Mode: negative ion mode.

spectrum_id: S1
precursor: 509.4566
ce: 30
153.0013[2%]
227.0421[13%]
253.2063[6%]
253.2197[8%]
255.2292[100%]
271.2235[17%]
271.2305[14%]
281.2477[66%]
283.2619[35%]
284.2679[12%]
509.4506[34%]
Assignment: Best ion formula, uncertain: C32H61O4-. A better scan would help confirm this. Observed at 2.5 min.

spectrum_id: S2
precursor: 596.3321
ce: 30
218.1035[4%]
229.1888[4%]
236.1187[2%]
283.2429[13%] (C21H31-)
327.2343[100%] (C22H31O2-)
501.2979[12%] (C27H46ClO6-)
546.3235[15%] (C28H49ClNO7-)
546.3420[41%] (C31H48NO7-)
Assignment: [M+Cl]- of C32H51NO7; a weak lead is LDGCC 22:6, CCC=CCC=CCC=CCC=CCC=CCC=CCCC(=O)OCC(O)COC(OCC[N+](C)(C)C)C(=O)[O-] or something close to it. Estimated probability 0.51. Observed at 2.5 min.

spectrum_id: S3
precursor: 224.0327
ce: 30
43.0183[9%] (C2H3O-)
44.9988[29%] (CHO2-)
57.0340[27%] (C3H5O-)
59.0118[8%]
71.0126[100%] (C3H3O2-)
97.0232[14%]
97.0299[89%] (C5H5O2-)
99.0474[21%]
107.0372[7%]
113.0242[73%] (C5H5O3-)
143.0305[9%]
161.0404[41%]
161.0470[9%]
Assignment: Best ion formula, uncertain: C7H11ClNO5-. Estimated probability 0.71. Observed at 2.5 min.
Candidates for C7H11NO5 [M+Cl]-, with the chance of each: N#CC1(O)CC(O)C(O)C(O)C1O (in silico) (0.16); something else (0.84)

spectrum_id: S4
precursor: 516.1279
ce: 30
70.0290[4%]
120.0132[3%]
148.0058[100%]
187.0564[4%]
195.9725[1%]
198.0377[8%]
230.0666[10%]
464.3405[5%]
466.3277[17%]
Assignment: Formula candidates: C20H26N3O11S-, score 0.10. Observed at 2.5 min.

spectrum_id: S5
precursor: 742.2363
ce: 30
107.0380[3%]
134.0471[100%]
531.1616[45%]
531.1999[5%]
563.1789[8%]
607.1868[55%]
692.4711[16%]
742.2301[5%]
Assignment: Formula candidates: C36H40NO16-, score 0.30. Observed at 2.5 min.

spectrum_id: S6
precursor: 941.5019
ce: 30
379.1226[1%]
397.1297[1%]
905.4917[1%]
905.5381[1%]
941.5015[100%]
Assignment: Best ion formula, uncertain: C49H79ClO13P-. Another ion of the same compound would help confirm this. Observed at 2.5 min.

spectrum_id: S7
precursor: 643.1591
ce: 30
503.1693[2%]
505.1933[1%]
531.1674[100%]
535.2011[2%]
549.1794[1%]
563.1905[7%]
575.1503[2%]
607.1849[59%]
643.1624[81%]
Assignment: Formula candidates: C32H32ClO12-, score 0.10. Precursor loses HCl to 607.1849. Observed at 2.5 min.

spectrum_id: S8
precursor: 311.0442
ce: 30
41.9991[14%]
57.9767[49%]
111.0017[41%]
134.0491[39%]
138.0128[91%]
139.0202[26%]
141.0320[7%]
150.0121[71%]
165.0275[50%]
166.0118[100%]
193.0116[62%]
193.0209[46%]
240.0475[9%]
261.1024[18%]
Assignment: Formula candidates: C11H11N4O5S-, score 0.20. Observed at 2.6 min.

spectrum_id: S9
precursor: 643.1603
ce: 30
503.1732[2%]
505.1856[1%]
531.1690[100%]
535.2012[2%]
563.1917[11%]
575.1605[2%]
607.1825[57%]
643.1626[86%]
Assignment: Formula candidates: C32H32ClO12-, score 0.11. Precursor loses HCl to 607.1825, HPO3 to 563.1917. Observed at 2.6 min.

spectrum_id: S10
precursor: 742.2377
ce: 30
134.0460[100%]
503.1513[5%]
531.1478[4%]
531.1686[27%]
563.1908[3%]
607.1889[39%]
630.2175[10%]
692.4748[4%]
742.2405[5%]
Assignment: Formula candidates: C36H40NO16-, score 0.28. Observed at 2.6 min.

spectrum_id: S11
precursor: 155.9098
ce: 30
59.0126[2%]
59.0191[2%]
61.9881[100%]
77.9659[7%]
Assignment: Likely inorganic or metal-containing ion. A better scan would help confirm this. Estimated probability 0.78. Observed at 2.6 min.

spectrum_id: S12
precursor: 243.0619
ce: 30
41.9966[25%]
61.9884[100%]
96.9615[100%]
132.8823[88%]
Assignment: Best ion formula, uncertain: C9H11N2O6-. Some main peaks are unassigned, so the spectrum may be mixed. Observed at 2.6 min.

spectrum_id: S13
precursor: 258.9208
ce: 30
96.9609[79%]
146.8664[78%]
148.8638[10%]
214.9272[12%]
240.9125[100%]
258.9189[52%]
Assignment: Likely inorganic or metal-containing ion. A better scan would help confirm this. Estimated probability 0.78. Observed at 2.6 min.

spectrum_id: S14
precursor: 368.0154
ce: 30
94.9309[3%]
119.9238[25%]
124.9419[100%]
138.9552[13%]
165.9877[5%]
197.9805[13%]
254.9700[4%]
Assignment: Likely inorganic or metal-containing ion. Estimated probability 0.80. Observed at 2.6 min.

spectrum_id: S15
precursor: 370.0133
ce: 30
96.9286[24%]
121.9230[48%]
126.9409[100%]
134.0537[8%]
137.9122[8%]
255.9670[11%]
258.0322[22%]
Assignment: Likely inorganic or metal-containing ion. Estimated probability 0.80. Observed at 2.6 min.

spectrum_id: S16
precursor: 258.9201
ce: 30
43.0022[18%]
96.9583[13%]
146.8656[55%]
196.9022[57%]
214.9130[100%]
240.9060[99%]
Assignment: Likely inorganic or metal-containing ion. Estimated probability 0.80. Observed at 2.6 min.

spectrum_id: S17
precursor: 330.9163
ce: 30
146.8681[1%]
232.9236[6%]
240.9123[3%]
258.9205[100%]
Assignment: Likely metal adduct ion. Estimated probability 0.61. Observed at 2.6 min.

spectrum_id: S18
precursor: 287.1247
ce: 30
41.9970[30%] (CNO-)
83.0241[23%] (C3H3N2O-)
84.0096[8%] (C3H2NO2-)
92.9287[4%]
99.0190[41%] (C3H3N2O2-)
127.0159[9%] (C4H3N2O3-)
130.0880[73%] (C6H12NO2-)
135.0931[14%] (C8H11N2-)
140.0820[5%]
141.1042[22%] (C7H13N2O-)
153.1029[10%] (C8H13N2O-)
153.1075[21%]
156.0294[29%] (C6H6NO4-)
169.0958[100%]
197.0851[12%]
213.0955[18%]
Assignment: C12H19N2O6-; most likely C12H20N2O6 as [M-H]-. No structure assigned. Class: Carboxylic acids and derivatives. Estimated probability 0.83. Observed at 2.7 min.

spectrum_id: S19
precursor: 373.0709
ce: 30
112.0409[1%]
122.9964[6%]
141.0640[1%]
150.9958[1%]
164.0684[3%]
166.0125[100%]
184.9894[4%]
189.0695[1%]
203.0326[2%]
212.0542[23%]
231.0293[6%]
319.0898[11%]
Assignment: Formula candidates: C14H17N2O8S-, score 0.36. Observed at 2.7 min.

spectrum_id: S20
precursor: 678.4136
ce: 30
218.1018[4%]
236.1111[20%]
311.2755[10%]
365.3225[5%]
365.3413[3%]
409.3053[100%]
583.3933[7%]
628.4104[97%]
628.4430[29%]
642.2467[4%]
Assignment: [M+Cl]- of C38H61NO7; a weak lead is CCC=CCC=CCC=CCC=CCC=CCC=CCC=CCCCCCC(=O)OCC(O)COC(OCC[N+](C)(C)C)C(=O)[O-] or something close to it. Observed at 2.7 min.

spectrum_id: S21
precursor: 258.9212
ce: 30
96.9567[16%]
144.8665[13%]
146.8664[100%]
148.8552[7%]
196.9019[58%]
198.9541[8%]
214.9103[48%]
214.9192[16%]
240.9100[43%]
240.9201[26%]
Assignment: Likely inorganic or metal-containing ion. Estimated probability 0.80. Observed at 2.7 min.

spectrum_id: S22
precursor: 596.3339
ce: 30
140.9742[1%]
173.0445[2%]
218.1050[8%]
236.1134[4%] (C9H18NO6-)
249.1889[1%]
283.2419[21%] (C21H31-)
327.2318[100%] (C22H31O2-)
327.2733[2%]
501.2815[5%]
546.3442[80%] (C31H48NO7-)
Assignment: [M+Cl]- of C32H51NO7; a weak lead is LDGCC 22:6, CCC=CCC=CCC=CCC=CCC=CCC=CCCC(=O)OCC(O)COC(OCC[N+](C)(C)C)C(=O)[O-] or something close to it. Estimated probability 0.52. Observed at 2.7 min.

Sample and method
Acquired on: ABI Sciex 6600 TripleTOF
Sample metadata: method: HILIC, negative mode; run type: pooled QC; sample source: holobiont; chromatography: HILIC; ACQUITY UPLC BEH Amide (100 x 2.1mm,1.7um); material: Holobiont
Dataset: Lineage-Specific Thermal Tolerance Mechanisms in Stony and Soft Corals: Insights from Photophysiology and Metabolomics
